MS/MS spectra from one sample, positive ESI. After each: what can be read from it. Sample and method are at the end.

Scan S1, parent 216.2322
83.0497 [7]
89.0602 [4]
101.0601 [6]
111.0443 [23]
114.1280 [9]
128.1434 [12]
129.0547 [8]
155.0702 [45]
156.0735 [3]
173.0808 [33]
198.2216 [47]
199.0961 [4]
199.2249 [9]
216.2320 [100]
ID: Precursor loses H2O to 198.2216. By mass alone: 128.1434 C8H18N+, 114.1280 C7H16N+. It comes off at 3.4 min.

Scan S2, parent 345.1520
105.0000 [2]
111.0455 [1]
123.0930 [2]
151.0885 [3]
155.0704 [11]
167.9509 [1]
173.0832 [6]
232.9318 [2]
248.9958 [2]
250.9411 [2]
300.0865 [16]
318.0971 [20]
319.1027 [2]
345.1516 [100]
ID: Composition C14H26NaO8+; not identified further. This ion alone may not settle the call. It comes off at 3.4 min.

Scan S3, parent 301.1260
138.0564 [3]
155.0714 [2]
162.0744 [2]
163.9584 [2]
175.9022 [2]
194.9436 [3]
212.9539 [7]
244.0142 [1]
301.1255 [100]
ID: Unassigned. It comes off at 3.4 min.

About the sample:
Acquired on: Q Exactive
Preparation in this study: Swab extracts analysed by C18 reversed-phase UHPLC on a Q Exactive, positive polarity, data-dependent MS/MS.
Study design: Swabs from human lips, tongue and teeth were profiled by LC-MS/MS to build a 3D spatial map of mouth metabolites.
Method: C18 RP-UHPLC, Q Exactive, positive mode
Run type: standard
Data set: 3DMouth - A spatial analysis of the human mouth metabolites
Keywords: Human, Swab, Mouth, Teeth
